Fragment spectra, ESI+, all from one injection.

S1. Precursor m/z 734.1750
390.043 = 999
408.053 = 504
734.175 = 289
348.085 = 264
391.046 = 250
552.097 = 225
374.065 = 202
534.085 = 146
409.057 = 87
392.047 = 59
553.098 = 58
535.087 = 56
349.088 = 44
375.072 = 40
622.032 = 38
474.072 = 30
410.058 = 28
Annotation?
Formula: undetermined. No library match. tR 3.7 min.

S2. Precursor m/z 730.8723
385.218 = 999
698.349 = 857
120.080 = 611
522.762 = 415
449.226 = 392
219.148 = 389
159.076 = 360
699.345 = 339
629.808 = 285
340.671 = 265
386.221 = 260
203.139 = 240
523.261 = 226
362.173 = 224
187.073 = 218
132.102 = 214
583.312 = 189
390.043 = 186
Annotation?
Fragments with one fitting formula: 159.076 C6H11N2O3+, 132.102 C6H14NO2+, 120.080 C8H10N+. Formula: undetermined. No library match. tR 3.7 min.

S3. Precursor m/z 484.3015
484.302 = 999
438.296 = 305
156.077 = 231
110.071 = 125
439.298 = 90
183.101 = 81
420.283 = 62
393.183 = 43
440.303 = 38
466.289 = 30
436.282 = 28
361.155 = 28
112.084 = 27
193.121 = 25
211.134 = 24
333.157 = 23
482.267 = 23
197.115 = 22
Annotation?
Ion formula probably C24H42N3O7+. tR 3.8 min.
Annotated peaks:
  m/z 110.071 C5H8N3+
  m/z 156.077 C6H10N3O2+
  m/z 183.101 C10H15O3+
  m/z 438.296 C23H40N3O5+
  m/z 466.289 C24H40N3O6+

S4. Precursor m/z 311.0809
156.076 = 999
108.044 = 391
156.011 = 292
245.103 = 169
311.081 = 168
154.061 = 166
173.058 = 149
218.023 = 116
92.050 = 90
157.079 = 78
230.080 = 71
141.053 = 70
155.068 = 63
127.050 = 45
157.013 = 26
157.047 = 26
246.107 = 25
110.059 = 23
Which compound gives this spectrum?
Likely Sulfadimethoxine, COc1cc(NS(=O)(=O)c2ccc(N)cc2)nc(OC)n1 (C12H14N4O4S, [M+H]+). Likely class: Benzene and substituted derivatives. tR 3.8 min.
Candidates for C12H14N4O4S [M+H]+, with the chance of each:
  Sulfadimethoxine, COc1cc(NS(=O)(=O)c2ccc(N)cc2)nc(OC)n1, p=0.79
  sulphamoprine, COc1cc(OC)nc(NS(=O)(=O)c2ccc(N)cc2)n1, p=0.09
  Sulfadoxine, COc1ncnc(NS(=O)(=O)c2ccc(N)cc2)c1OC, p=0.05
  something else, p=0.07
Annotated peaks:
  m/z 92.050 C6H6N+ from *c1ccc(N)cc1
  m/z 108.044 C6H6NO+
  m/z 127.050 C5H7N2O2+
  m/z 154.061 C6H8N3O2+ from *Nc1cc(OC)nc(OC)n1
  m/z 156.011 C6H6NO2S+ from *S(=O)(=O)c1ccc(N)cc1
  m/z 156.076 C6H10N3O2+ from *Nc1cc(OC)nc(OC)n1
  m/z 173.058 C9H7N3O+•
  m/z 218.023 C6H8N3O4S+ from *S(=O)(=O)Nc1cc(OC)nc(OC)n1
  m/z 245.103 C12H13N4O2+
  m/z 311.081 C12H15N4O4S+ (precursor)

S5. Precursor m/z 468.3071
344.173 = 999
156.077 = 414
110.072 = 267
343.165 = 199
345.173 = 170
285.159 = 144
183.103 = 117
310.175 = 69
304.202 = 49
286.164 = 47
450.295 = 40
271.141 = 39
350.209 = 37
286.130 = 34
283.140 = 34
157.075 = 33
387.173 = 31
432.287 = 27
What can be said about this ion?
Ion formula probably C24H42N3O6+. This scan alone may not settle the call. Some main peaks are unassigned, so the spectrum may be mixed. tR 3.8 min.

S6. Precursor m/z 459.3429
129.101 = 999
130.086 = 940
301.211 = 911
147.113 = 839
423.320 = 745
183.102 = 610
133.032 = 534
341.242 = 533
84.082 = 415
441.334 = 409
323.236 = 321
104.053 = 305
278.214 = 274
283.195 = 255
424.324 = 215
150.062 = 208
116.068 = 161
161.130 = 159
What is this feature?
Ion C24H47N2O6+, likely [M+H]+ of C24H46N2O6; structure open. tR 3.9 min.
Annotated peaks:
  m/z 129.101 C6H13N2O+
  m/z 130.086 C6H12NO2+
  m/z 147.113 C6H15N2O2+
  m/z 183.102 C10H15O3+
  m/z 301.211 C15H29N2O4+
  m/z 341.242 C18H33N2O4+
  m/z 423.320 C24H43N2O4+

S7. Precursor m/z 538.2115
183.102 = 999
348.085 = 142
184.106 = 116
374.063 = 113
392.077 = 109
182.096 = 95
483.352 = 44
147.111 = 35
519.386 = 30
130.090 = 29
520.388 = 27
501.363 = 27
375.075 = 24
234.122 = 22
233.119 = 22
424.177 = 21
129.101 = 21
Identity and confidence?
Ion formula probably C22H36NO14+. This scan alone may not settle the call. tR 3.9 min.
Annotated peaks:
  m/z 182.096 C13H12N+
  m/z 183.102 C10H15O3+

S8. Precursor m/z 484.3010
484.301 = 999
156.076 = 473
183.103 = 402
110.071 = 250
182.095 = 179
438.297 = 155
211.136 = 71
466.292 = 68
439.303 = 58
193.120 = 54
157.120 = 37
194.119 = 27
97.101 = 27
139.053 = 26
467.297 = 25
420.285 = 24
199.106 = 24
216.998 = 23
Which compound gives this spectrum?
Losses from the precursor: CH2O2 to 438.297. Fragments with one fitting formula: 110.071 C5H8N3+, 97.101 C7H13+. Formula: undetermined. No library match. tR 4.0 min.

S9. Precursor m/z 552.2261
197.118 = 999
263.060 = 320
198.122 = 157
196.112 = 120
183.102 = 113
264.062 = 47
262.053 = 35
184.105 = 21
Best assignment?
Ion formula probably C23H38NO14+. This scan alone may not settle the call. tR 4.1 min.

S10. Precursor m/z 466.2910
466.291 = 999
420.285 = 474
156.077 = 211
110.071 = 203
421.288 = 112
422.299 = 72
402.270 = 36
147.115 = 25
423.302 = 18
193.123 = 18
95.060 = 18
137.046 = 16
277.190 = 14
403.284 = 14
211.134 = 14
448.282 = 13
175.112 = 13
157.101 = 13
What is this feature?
Ion formula probably C24H40N3O6+. tR 4.2 min.
Annotated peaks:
  m/z 110.071 C5H8N3+
  m/z 156.077 C6H10N3O2+
  m/z 420.285 C23H38N3O4+
  m/z 422.299 C23H40N3O4+
  m/z 466.291 C24H40N3O6+ (precursor)

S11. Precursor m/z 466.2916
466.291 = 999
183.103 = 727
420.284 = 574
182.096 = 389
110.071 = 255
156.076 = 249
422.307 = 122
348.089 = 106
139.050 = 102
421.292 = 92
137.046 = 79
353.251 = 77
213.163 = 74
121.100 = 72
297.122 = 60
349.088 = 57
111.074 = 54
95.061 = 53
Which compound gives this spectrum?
Fragments with one fitting formula: 139.050 C6H7N2O2+, 110.071 C5H8N3+, 95.061 C5H7N2+. Formula: undetermined. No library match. tR 4.2 min.

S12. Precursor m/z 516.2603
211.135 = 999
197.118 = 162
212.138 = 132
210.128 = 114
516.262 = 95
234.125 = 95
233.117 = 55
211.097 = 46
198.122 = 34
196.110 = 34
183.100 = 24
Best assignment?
Ion formula probably C28H38NO8+. This scan alone may not settle the call. tR 4.3 min.
Annotated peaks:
  m/z 210.128 C15H16N+
  m/z 211.135 C15H17N+•
  m/z 233.117 C14H17O3+
  m/z 516.262 C28H38NO8+ (precursor)

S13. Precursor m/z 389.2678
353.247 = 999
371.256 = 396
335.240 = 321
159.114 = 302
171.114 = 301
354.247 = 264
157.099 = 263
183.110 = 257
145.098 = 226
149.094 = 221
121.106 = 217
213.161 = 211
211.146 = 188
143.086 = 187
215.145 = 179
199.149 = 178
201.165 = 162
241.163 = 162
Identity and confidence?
Ion formula C24H37O4+; adduct and structure open. tR 4.4 min.

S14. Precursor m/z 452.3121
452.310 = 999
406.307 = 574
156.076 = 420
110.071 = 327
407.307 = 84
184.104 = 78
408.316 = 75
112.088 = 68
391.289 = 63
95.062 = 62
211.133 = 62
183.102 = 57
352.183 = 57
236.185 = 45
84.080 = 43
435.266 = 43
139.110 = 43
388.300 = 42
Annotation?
Ion C24H42N3O5+, likely [M+H]+ of C24H41N3O5; structure open. tR 4.4 min.
Candidates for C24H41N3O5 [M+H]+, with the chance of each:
  O=C(O)CCCCCCCCCCCCCCCCC(=O)NC(Cc1cnc[nH]1)C(=O)O (in silico), p=0.12
  something else, p=0.88
Annotated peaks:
  m/z 84.080 C5H10N+
  m/z 110.071 C5H8N3+
  m/z 156.076 C6H10N3O2+
  m/z 183.102 C10H15O3+
  m/z 211.133 C12H19O3+
  m/z 236.185 C11H26NO4+
  m/z 406.307 C23H40N3O3+
  m/z 452.310 C24H42N3O5+ (precursor)

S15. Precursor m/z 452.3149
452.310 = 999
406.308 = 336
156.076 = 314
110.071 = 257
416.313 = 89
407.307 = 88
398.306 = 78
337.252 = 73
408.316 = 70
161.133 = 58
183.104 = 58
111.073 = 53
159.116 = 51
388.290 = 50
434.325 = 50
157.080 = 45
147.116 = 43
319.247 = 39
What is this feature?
Losses from the precursor: CH2O2 to 406.308. Fragments with one fitting formula: 161.133 C12H17+, 156.076 C6H10N3O2+, 110.071 C5H8N3+. Formula: undetermined. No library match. tR 4.4 min.

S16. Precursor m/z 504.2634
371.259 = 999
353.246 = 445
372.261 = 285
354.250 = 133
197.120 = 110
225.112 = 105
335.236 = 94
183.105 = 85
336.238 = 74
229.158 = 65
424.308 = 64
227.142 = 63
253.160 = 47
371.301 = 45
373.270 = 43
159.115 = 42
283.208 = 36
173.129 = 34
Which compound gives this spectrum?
Ion C24H42NO8S+, likely [M+NH4]+ of C24H38O8S; structure open. tR 4.5 min.

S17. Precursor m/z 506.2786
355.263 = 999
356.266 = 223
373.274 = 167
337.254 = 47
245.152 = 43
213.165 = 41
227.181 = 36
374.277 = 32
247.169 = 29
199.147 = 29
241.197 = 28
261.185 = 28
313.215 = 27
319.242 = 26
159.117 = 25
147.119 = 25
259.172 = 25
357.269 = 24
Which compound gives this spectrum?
Ion formula C24H44NO8S+; adduct and structure open. This scan alone may not settle the call. tR 4.6 min.

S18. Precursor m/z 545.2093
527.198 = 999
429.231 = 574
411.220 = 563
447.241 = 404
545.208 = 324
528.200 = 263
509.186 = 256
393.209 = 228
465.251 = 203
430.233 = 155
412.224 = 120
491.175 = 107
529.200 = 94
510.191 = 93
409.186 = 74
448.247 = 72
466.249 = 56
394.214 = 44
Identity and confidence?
Losses from the precursor: H2O to 527.198, 2 H2O to 509.186, SO3 to 465.251. Formula: undetermined. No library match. tR 4.6 min.

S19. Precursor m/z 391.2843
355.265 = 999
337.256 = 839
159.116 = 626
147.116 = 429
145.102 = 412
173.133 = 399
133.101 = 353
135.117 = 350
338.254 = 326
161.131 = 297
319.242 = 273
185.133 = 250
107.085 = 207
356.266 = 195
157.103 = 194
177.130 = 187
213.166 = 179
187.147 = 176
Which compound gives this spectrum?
Ion formula C24H39O4+; adduct and structure open. This scan alone may not settle the call. tR 4.9 min.

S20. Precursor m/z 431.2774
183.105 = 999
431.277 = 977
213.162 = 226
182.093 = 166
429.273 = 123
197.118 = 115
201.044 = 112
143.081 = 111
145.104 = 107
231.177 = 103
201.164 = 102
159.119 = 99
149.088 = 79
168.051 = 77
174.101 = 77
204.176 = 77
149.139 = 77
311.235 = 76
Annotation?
Ion formula probably C24H40NaO5+. This scan alone may not settle the call. tR 4.9 min.

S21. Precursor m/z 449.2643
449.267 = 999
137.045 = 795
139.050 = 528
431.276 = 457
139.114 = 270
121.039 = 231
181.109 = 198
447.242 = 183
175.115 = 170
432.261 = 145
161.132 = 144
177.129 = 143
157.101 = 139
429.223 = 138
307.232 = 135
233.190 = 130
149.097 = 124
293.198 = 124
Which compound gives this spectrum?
Fragments with one fitting formula: 161.132 C12H17+, 157.101 C12H13+, 149.097 C10H13O+, 139.050 C6H7N2O2+. Formula: undetermined. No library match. tR 5.0 min.

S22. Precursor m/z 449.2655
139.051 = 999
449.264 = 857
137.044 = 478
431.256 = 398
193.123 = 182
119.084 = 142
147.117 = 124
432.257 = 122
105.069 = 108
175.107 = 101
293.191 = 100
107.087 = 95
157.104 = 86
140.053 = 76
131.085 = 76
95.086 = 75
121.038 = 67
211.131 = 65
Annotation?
Losses from the precursor: H2O to 431.256. Fragments with one fitting formula: 147.117 C11H15+, 139.051 C6H7N2O2+, 131.085 C10H11+, 105.069 C8H9+, 95.086 C7H11+. Formula: undetermined. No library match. tR 5.1 min.

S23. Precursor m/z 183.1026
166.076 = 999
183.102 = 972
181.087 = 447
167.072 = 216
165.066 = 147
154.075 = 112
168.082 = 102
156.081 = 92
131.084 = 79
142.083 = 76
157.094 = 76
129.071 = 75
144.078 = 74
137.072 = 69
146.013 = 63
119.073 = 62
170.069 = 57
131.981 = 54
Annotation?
Losses from the precursor: NH3 to 166.076. Fragments with one fitting formula: 156.081 C11H10N+. Formula: undetermined. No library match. tR 5.1 min.

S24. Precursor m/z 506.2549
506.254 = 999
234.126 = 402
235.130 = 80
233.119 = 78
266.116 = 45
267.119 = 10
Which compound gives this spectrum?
Candidate ion formulas, none certain: C25H41NNaO6S+, score 0.14. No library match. tR 5.1 min.

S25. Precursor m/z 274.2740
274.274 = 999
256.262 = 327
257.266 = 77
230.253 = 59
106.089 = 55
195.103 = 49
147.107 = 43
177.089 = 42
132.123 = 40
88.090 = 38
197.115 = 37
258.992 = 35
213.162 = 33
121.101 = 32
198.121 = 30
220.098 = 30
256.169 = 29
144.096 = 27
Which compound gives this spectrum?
Ion formula C16H36NO2+; adduct and structure open. tR 5.2 min.

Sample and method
Organism or sample type: Mus musculus
MS platform: impact
Method: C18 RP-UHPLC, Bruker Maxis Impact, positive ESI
Material: caecum tissue
Extract: methanol-water (1:1)
Health: healthy
Dataset: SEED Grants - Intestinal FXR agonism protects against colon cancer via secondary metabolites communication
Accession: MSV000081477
